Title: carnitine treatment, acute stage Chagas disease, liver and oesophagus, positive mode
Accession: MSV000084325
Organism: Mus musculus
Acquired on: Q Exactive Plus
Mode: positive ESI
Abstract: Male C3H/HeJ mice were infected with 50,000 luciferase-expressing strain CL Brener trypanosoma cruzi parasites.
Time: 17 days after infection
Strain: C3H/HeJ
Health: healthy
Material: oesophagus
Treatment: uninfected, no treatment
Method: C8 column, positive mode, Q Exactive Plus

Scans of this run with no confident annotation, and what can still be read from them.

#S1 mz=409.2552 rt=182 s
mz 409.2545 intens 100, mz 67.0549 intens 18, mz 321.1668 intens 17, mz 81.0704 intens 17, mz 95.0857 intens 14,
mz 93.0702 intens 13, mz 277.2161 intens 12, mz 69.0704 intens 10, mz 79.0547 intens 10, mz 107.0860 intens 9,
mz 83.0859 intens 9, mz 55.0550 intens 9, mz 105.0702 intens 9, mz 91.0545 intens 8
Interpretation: Best ion formula, uncertain: C21H38NaO6+. Another ion of the same compound would help confirm this.
Annotated peaks: 409.2545 C21H38NaO6+ precursor | 321.1668 C16H26NaO5+ (C5H12O lost) | 277.2161 C18H29O2+ | 107.0860 C8H11+ | 105.0702 C8H9+ | 95.0857 C7H11+ | 93.0702 C7H9+ | 91.0545 C7H7+ | 83.0859 C6H11+ | 81.0704 C6H9+ | 79.0547 C6H7+ | 69.0704 C5H9+ | 67.0549 C5H7+ | 55.0550 C4H7+

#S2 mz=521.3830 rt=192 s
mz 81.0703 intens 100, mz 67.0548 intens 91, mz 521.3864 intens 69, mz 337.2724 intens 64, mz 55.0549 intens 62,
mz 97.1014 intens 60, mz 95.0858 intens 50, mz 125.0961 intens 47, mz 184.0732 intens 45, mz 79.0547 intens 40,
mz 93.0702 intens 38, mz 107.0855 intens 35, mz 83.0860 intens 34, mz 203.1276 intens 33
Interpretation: Low-mass fragments fit 125.0961 C8H13O+, 107.0855 C8H11+, 97.1014 C7H13+, 95.0858 C7H11+, 93.0702 C7H9+, 83.0860 C6H11+, 81.0703 C6H9+, 79.0547 C6H7+, 67.0548 C5H7+, 55.0549 C4H7+.

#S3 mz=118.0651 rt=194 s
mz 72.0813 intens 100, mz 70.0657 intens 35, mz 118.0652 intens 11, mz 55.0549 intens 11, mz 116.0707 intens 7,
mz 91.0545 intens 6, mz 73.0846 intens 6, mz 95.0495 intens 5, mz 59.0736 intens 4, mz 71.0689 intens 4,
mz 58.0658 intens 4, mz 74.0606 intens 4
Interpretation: Composition C8H8N+; not identified further. Much of the strong signal is not assigned to this ion.

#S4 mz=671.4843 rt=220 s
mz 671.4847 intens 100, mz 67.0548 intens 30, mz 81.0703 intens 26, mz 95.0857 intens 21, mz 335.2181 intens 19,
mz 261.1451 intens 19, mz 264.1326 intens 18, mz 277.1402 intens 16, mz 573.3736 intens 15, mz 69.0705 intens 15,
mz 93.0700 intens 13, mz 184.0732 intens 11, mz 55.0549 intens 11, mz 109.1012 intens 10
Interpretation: Low-mass fragments fit 109.1012 C8H13+, 95.0857 C7H11+, 93.0700 C7H9+, 81.0703 C6H9+, 69.0705 C5H9+, 67.0548 C5H7+, 55.0549 C4H7+. Ranked ion formulas (unconfirmed): C36H67N2O9+ (score 0.14, explains 92%).

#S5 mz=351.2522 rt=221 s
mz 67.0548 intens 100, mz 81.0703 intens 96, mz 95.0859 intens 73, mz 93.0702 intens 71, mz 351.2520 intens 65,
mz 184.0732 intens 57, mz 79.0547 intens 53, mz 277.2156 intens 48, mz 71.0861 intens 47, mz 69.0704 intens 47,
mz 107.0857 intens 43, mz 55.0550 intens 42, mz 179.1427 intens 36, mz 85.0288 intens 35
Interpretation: Low-mass fragments fit 107.0857 C8H11+, 95.0859 C7H11+, 93.0702 C7H9+, 85.0288 C4H5O2+, 81.0703 C6H9+, 79.0547 C6H7+, 71.0861 C5H11+, 69.0704 C5H9+, 67.0548 C5H7+, 55.0550 C4H7+.

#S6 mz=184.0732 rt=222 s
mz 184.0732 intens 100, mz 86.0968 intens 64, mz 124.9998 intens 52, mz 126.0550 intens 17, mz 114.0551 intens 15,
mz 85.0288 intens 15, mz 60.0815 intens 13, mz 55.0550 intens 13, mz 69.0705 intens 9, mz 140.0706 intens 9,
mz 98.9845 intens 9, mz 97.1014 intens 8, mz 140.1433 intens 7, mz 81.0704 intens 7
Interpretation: Tentatively Phosphocholine, C[N+](C)(C)CCOP(=O)([O-])O (C5H15NO4P, [M]+).
Annotated peaks: 184.0732 C5H15NO4P+ precursor | 124.9998 C2H6O4P+ (C3H9N lost) | 98.9845 H4O4P+ (C5H11N lost) | 86.0968 C5H12N+ (H3PO4 lost) | 69.0705 C5H9+ | 60.0815 C3H10N+ | 55.0550 C4H7+
Ranked candidates for C5H14NO4P [M]+: Phosphocholine, C[N+](C)(C)CCOP(=O)([O-])O, p=0.65 | none of these, p=0.35

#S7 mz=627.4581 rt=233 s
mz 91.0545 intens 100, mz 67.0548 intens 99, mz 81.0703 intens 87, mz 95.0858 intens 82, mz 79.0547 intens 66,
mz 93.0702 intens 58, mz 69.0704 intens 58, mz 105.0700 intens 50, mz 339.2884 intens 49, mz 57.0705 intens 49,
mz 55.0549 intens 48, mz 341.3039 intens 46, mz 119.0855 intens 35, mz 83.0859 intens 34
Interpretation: Best ion formula, uncertain: C37H64NaO6+.
Annotated peaks: 339.2884 C19H40NaO3+ | 119.0855 C9H11+ | 105.0700 C8H9+ | 95.0858 C7H11+ | 93.0702 C7H9+ | 91.0545 C7H7+ | 83.0859 C6H11+ | 81.0703 C6H9+ | 79.0547 C6H7+ | 69.0704 C5H9+ | 67.0548 C5H7+ | 57.0705 C4H9+ | 55.0549 C4H7+

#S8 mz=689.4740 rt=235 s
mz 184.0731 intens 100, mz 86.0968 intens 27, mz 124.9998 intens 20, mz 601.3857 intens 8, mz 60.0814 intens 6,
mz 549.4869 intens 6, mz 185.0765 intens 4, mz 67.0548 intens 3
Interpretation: Low-mass fragments fit 86.0968 C5H12N+, 60.0814 C3H10N+.

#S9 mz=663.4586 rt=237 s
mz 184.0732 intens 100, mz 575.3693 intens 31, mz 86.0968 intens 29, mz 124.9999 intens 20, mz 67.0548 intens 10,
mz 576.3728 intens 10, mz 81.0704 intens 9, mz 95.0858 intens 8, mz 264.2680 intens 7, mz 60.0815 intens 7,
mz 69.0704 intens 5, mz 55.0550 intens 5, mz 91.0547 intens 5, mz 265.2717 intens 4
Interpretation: Low-mass fragments fit 95.0858 C7H11+, 86.0968 C5H12N+, 81.0704 C6H9+, 69.0704 C5H9+, 67.0548 C5H7+, 60.0815 C3H10N+.

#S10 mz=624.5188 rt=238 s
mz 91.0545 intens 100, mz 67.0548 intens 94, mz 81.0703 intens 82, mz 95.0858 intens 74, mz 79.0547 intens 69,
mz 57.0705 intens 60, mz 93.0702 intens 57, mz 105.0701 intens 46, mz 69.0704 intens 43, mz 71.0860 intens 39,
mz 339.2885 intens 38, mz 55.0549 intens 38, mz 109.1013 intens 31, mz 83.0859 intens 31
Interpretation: Best ion formula, uncertain: C37H70NO6+.
Annotated peaks: 109.1013 C8H13+ | 105.0701 C8H9+ | 95.0858 C7H11+ | 93.0702 C7H9+ | 91.0545 C7H7+ | 83.0859 C6H11+ | 81.0703 C6H9+ | 79.0547 C6H7+ | 71.0860 C5H11+ | 69.0704 C5H9+ | 67.0548 C5H7+ | 57.0705 C4H9+ | 55.0549 C4H7+

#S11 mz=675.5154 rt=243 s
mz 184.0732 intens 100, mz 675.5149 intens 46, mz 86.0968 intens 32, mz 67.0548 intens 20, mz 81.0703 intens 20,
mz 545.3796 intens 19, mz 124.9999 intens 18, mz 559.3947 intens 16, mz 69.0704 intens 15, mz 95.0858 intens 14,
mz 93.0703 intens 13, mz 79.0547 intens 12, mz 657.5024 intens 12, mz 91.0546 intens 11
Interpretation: Low-mass fragments fit 95.0858 C7H11+, 93.0703 C7H9+, 91.0546 C7H7+, 86.0968 C5H12N+, 81.0703 C6H9+, 79.0547 C6H7+, 69.0704 C5H9+, 67.0548 C5H7+.

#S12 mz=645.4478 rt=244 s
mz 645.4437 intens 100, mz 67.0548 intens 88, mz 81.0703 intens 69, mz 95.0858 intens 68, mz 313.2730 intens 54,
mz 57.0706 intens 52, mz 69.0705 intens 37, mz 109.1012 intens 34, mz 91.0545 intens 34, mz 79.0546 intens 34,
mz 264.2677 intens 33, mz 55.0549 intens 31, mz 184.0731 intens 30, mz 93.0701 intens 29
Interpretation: Low-mass fragments fit 109.1012 C8H13+, 95.0858 C7H11+, 93.0701 C7H9+, 91.0545 C7H7+, 81.0703 C6H9+, 79.0546 C6H7+, 69.0705 C5H9+, 67.0548 C5H7+, 57.0706 C4H9+, 55.0549 C4H7+. Often a marker: 91.0545 (benzyl or tropylium); isomers are possible.

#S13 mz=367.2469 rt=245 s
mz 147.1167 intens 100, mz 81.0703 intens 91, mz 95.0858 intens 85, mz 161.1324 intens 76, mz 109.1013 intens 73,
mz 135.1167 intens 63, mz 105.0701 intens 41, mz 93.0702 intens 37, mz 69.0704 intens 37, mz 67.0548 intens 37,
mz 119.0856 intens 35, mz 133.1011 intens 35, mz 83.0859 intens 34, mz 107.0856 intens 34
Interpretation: Ranked ion formulas (unconfirmed): C21H35O5+ (score 0.90, explains 100%). Under C21H35O5+: peaks explained: 161.1324 C12H17+, 147.1167 C11H15+, 135.1167 C10H15+, 133.1011 C10H13+, 119.0856 C9H11+, 109.1013 C8H13+, 107.0856 C8H11+, 105.0701 C8H9+, 95.0858 C7H11+, 93.0702 C7H9+, 83.0859 C6H11+, 81.0703 C6H9+, 69.0704 C5H9+, 67.0548 C5H7+.

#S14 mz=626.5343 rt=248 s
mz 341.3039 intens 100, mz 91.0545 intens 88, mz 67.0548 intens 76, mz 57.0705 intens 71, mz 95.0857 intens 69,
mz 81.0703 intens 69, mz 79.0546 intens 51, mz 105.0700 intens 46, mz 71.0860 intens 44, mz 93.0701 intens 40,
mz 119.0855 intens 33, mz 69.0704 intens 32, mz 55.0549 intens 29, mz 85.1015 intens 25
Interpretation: Best ion formula, uncertain: C37H72NO6+.
Annotated peaks: 119.0855 C9H11+ | 105.0700 C8H9+ | 95.0857 C7H11+ | 93.0701 C7H9+ | 91.0545 C7H7+ | 85.1015 C6H13+ | 81.0703 C6H9+ | 79.0546 C6H7+ | 71.0860 C5H11+ | 69.0704 C5H9+ | 67.0548 C5H7+ | 57.0705 C4H9+ | 55.0549 C4H7+

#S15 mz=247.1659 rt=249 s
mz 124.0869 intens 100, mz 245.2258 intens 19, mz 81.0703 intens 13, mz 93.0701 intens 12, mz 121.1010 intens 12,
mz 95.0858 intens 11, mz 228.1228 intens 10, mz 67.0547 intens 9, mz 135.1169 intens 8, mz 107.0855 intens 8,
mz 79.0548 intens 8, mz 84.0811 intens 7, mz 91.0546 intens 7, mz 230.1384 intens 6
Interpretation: Composition C12H19N6+; not identified further. A better scan would help confirm this.
Annotated peaks: 124.0869 C6H10N3+ | 107.0855 C8H11+ | 95.0858 C7H11+ | 93.0701 C7H9+ | 91.0546 C7H7+ | 84.0811 C5H10N+ | 81.0703 C6H9+ | 79.0548 C6H7+ | 67.0547 C5H7+

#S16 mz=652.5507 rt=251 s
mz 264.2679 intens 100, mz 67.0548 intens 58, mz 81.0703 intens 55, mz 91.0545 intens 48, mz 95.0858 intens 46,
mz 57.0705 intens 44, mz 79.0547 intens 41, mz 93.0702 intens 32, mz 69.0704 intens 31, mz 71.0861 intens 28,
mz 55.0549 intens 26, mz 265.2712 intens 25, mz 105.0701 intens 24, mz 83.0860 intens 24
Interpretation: Composition C39H74NO6+; not identified further. Likely class: Glycerolipids. Another ion of the same compound would help confirm this.
Annotated peaks: 105.0701 C8H9+ | 95.0858 C7H11+ | 93.0702 C7H9+ | 91.0545 C7H7+ | 83.0860 C6H11+ | 81.0703 C6H9+ | 79.0547 C6H7+ | 71.0861 C5H11+ | 69.0704 C5H9+ | 67.0548 C5H7+ | 57.0705 C4H9+ | 55.0549 C4H7+

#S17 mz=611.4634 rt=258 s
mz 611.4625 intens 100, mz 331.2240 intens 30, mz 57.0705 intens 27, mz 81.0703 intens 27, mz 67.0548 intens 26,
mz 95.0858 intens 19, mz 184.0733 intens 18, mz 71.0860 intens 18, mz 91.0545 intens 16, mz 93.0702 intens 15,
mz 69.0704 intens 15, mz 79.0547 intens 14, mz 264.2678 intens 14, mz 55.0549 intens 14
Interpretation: Low-mass fragments fit 95.0858 C7H11+, 93.0702 C7H9+, 91.0545 C7H7+, 81.0703 C6H9+, 79.0547 C6H7+, 71.0860 C5H11+, 69.0704 C5H9+, 67.0548 C5H7+, 57.0705 C4H9+, 55.0549 C4H7+. Often a marker: 91.0545 (benzyl or tropylium); isomers are possible. Ranked ion formulas (unconfirmed): C34H63N2O7+ (score 0.19, explains 92%).

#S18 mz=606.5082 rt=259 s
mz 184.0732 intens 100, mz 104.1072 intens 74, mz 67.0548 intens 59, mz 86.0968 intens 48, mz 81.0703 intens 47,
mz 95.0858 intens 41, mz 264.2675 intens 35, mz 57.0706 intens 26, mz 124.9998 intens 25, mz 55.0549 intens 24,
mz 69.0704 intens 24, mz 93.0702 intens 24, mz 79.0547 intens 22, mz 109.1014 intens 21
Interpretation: Low-mass fragments fit 109.1014 C8H13+, 104.1072 C5H14NO+, 95.0858 C7H11+, 93.0702 C7H9+, 86.0968 C5H12N+, 81.0703 C6H9+, 79.0547 C6H7+, 69.0704 C5H9+, 67.0548 C5H7+, 57.0706 C4H9+, 55.0549 C4H7+. Often a marker: 104.1072 (choline); isomers are possible.

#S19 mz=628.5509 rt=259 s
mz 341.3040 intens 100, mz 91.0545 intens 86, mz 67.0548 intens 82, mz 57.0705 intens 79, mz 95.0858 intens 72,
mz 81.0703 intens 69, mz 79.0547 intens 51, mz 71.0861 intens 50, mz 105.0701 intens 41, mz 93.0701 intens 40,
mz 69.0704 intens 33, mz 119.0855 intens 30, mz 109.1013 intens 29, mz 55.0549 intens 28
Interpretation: Low-mass fragments fit 119.0855 C9H11+, 109.1013 C8H13+, 105.0701 C8H9+, 95.0858 C7H11+, 93.0701 C7H9+, 91.0545 C7H7+, 81.0703 C6H9+, 79.0547 C6H7+, 71.0861 C5H11+, 69.0704 C5H9+, 67.0548 C5H7+, 57.0705 C4H9+, 55.0549 C4H7+. Often a marker: 91.0545 (benzyl or tropylium); isomers are possible.

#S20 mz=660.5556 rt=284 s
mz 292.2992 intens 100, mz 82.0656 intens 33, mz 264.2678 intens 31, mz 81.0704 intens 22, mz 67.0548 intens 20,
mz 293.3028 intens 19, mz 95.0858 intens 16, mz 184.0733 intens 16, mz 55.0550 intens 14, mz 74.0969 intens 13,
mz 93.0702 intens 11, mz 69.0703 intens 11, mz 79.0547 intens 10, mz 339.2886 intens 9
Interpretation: Low-mass fragments fit 95.0858 C7H11+, 93.0702 C7H9+, 82.0656 C5H8N+, 81.0704 C6H9+, 79.0547 C6H7+, 74.0969 C4H12N+, 69.0703 C5H9+, 67.0548 C5H7+, 55.0550 C4H7+.

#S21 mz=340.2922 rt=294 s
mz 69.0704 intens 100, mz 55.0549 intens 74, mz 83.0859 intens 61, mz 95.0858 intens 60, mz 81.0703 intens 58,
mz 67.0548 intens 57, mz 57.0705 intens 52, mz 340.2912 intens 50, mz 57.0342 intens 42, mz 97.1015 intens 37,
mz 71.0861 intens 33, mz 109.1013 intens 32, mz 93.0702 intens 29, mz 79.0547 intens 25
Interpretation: Probably MG 18:1, C21H40O4, as [M+H-H2O]+. The selected precursor is its M+1 isotope peak.

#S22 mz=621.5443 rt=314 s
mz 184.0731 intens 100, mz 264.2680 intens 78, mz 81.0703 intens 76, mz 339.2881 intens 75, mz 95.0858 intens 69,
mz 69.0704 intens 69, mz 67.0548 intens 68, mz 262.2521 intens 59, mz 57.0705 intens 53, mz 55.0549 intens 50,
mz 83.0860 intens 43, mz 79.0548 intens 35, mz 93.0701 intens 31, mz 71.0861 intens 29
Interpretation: Low-mass fragments fit 95.0858 C7H11+, 93.0701 C7H9+, 83.0860 C6H11+, 81.0703 C6H9+, 79.0548 C6H7+, 71.0861 C5H11+, 69.0704 C5H9+, 67.0548 C5H7+, 57.0705 C4H9+, 55.0549 C4H7+.

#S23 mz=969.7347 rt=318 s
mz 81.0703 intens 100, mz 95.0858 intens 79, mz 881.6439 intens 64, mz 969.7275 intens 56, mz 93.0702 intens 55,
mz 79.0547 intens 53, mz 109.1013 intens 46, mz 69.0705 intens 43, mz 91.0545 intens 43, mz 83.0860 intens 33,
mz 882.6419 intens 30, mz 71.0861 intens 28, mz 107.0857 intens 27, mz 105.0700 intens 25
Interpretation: Low-mass fragments fit 109.1013 C8H13+, 107.0857 C8H11+, 105.0700 C8H9+, 95.0858 C7H11+, 93.0702 C7H9+, 91.0545 C7H7+, 83.0860 C6H11+, 81.0703 C6H9+, 79.0547 C6H7+, 71.0861 C5H11+, 69.0705 C5H9+. Often a marker: 91.0545 (benzyl or tropylium); isomers are possible.

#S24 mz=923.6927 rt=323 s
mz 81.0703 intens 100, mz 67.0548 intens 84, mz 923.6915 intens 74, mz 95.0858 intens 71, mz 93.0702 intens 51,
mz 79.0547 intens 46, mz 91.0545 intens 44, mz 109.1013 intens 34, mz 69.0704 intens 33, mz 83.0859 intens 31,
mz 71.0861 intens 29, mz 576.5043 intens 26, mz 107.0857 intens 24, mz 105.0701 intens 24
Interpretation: C55H96NaO9+; most likely C55H96O9 as [M+Na]+. No structure assigned. A better scan would help confirm this.
Annotated peaks: 923.6915 C55H96NaO9+ precursor | 109.1013 C8H13+ | 107.0857 C8H11+ | 105.0701 C8H9+ | 95.0858 C7H11+ | 93.0702 C7H9+ | 91.0545 C7H7+ | 83.0859 C6H11+ | 81.0703 C6H9+ | 79.0547 C6H7+ | 71.0861 C5H11+ | 69.0704 C5H9+ | 67.0548 C5H7+

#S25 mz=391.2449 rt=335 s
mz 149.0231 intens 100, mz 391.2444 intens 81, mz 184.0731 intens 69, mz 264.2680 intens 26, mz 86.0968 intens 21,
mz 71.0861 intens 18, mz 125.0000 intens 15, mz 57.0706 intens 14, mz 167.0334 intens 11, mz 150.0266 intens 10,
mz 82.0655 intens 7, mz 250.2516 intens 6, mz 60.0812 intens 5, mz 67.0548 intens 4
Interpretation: Low-mass fragments fit 86.0968 C5H12N+, 82.0655 C5H8N+, 71.0861 C5H11+, 57.0706 C4H9+.

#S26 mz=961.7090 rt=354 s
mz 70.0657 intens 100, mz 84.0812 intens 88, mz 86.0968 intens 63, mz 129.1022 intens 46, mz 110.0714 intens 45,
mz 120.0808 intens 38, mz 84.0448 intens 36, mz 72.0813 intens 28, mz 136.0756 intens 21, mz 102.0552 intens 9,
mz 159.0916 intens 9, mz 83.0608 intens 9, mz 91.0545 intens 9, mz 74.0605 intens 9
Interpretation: Low-mass fragments fit 159.0916 C10H11N2+, 120.0808 C8H10N+, 110.0714 C5H8N3+, 102.0552 C4H8NO2+, 91.0545 C7H7+, 86.0968 C5H12N+, 84.0812 C5H10N+, 84.0448 C4H6NO+, 83.0608 C4H7N2+, 74.0605 C3H8NO+, 72.0813 C4H10N+, 70.0657 C4H8N+. Often a marker: 120.0808 (phenylalanine immonium), 110.0714 (histidine immonium), 86.0968 (leucine or isoleucine immonium); isomers are possible.

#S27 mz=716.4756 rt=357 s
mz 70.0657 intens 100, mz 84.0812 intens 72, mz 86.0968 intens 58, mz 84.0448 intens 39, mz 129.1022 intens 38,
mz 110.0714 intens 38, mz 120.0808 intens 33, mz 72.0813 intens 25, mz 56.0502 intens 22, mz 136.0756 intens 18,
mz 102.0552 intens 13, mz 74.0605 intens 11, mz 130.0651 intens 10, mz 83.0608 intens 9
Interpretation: Low-mass fragments fit 130.0651 C9H8N+, 120.0808 C8H10N+, 110.0714 C5H8N3+, 102.0552 C4H8NO2+, 86.0968 C5H12N+, 84.0812 C5H10N+, 84.0448 C4H6NO+, 83.0608 C4H7N2+, 74.0605 C3H8NO+, 72.0813 C4H10N+, 70.0657 C4H8N+, 56.0502 C3H6N+. Often a marker: 120.0808 (phenylalanine immonium), 110.0714 (histidine immonium), 86.0968 (leucine or isoleucine immonium); isomers are possible.

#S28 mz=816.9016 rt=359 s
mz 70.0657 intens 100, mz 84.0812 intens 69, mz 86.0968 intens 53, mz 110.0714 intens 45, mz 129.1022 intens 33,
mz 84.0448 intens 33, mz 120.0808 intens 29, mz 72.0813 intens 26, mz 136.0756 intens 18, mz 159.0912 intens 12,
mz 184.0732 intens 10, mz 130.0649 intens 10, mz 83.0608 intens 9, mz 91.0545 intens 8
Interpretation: Low-mass fragments fit 130.0649 C9H8N+, 120.0808 C8H10N+, 110.0714 C5H8N3+, 91.0545 C7H7+, 86.0968 C5H12N+, 84.0812 C5H10N+, 84.0448 C4H6NO+, 83.0608 C4H7N2+, 72.0813 C4H10N+, 70.0657 C4H8N+. Often a marker: 120.0808 (phenylalanine immonium), 110.0714 (histidine immonium), 84.0812 (lysine or pipecolate immonium); isomers are possible.

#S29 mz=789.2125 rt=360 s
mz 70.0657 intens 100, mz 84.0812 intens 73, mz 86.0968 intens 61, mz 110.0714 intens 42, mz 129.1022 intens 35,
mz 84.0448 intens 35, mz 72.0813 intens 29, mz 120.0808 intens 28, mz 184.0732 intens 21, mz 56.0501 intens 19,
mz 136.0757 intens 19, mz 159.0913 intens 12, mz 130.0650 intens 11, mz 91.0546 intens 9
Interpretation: Low-mass fragments fit 136.0757 C8H10NO+, 130.0650 C9H8N+, 120.0808 C8H10N+, 110.0714 C5H8N3+, 91.0546 C7H7+, 86.0968 C5H12N+, 84.0812 C5H10N+, 84.0448 C4H6NO+, 72.0813 C4H10N+, 70.0657 C4H8N+, 56.0501 C3H6N+. Often a marker: 136.0757 (tyrosine immonium), 120.0808 (phenylalanine immonium), 110.0714 (histidine immonium); isomers are possible.
